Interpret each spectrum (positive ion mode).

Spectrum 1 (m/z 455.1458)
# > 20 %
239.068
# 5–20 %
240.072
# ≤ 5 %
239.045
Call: Tentative formulas, best first: C23H23N2O8+, score 0.16. Retention time: 235 s.

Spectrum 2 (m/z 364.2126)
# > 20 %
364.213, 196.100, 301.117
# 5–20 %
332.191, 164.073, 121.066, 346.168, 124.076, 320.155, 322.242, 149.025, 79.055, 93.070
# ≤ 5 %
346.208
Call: Tentative composition C20H30NO5+. Retention time: 194 s.

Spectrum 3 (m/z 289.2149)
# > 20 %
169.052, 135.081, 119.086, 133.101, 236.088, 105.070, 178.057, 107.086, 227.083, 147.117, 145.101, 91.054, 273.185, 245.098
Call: Low-mass fragments fit 133.101 C10H13+, 119.086 C9H11+, 105.070 C8H9+. Retention time: 289 s.

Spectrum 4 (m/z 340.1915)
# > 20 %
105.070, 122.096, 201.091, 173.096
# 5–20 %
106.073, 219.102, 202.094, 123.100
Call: Tentative composition C21H26NO3+. Confidence 0.86. Retention time: 215 s.

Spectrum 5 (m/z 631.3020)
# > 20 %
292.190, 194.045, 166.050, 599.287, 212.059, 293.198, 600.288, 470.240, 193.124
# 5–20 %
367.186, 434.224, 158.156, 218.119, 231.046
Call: Tentative composition C28H47N4O10S+. Another ion of the same compound would help confirm this. Confidence 0.50. Retention time: 213 s.

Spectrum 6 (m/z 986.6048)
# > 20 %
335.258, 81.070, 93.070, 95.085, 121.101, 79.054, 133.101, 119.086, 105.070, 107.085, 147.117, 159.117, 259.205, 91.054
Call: Low-mass fragments fit 95.085 C7H11+, 93.070 C7H9+, 81.070 C6H9+. Retention time: 336 s.

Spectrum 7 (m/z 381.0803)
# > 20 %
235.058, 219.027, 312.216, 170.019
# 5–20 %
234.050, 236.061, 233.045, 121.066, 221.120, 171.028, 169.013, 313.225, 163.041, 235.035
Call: Fragment formulas: 234.050 C10H8N3O4+, 170.019 C5H4N3O4+. Tentative composition C16H14N4NaO6+. Retention time: 181 s.

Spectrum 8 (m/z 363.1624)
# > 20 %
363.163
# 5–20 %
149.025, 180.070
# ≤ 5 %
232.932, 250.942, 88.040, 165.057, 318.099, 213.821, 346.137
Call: Mass differences fit NH3 to 346.137. Low-mass fragments fit 88.040 C3H6NO2+. Retention time: 86 s.

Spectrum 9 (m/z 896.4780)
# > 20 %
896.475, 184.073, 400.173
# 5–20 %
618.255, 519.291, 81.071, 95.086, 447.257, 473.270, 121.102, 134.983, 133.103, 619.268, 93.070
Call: Low-mass fragments fit 121.102 C9H13+, 95.086 C7H11+, 81.071 C6H9+. Retention time: 334 s.

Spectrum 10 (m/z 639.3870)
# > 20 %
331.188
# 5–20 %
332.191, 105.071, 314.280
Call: Tentative composition C36H56NaO8+. Confidence 0.75. Retention time: 302 s.

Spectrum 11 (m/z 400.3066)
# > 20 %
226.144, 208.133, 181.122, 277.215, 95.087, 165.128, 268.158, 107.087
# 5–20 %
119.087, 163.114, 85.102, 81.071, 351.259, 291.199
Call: Assigned ions: 226.144 C12H20NO3+, 208.133 C12H18NO2+. Tentative composition C22H42NO5+. Confidence 0.88. Retention time: 304 s.

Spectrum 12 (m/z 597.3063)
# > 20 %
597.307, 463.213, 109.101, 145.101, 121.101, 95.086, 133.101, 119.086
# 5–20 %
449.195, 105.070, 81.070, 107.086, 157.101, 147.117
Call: Low-mass fragments fit 145.101 C11H13+, 121.101 C9H13+, 109.101 C8H13+. Retention time: 363 s.

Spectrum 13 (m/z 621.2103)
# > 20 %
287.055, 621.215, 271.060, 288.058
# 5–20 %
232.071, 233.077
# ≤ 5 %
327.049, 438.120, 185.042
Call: Fragments: 271.060 C15H11O5+, 233.077 C11H14NaO4+. Likely formula C28H38O14 ([M+Na]+, ion C28H38NaO14+). Confidence 0.97. Retention time: 145 s.
Ranked candidates for C28H38O14 [M+Na]+: COc1cc(C(O)C(COC2OC(CO)C(O)C(O)C2O)Oc2c(OC)cc(CC=CO)cc2OC)cc(OC)c1O (0.10); COc1cc(C(OC2OC(CO)C(O)C(O)C2O)C(CO)Oc2c(OC)cc(C=CCO)cc2OC)cc(OC)c1O (0.09); COc1cc(C=CCO)cc(OC)c1OC(CO)C(O)c1cc(OC)c(OC2OC(CO)C(O)C(O)C2O)c(OC)c1 (0.04); something else (0.77)

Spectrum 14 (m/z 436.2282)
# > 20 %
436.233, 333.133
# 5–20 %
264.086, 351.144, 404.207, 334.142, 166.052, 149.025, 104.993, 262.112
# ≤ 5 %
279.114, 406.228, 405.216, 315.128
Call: No annotation. Retention time: 205 s.

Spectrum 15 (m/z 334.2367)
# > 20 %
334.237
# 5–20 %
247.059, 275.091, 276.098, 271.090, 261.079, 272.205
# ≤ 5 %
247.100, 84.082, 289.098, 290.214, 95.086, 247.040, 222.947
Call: Tentative composition C20H32NO3+. This scan alone may not settle the call. Retention time: 207 s.

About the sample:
Species: Zea mays with Bacillus subtilis
Acquired on: Q-Exactive
Preparation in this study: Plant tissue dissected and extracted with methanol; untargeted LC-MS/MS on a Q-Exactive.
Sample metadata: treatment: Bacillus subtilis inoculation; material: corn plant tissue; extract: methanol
Project: Corn-Bacillus Interaction V
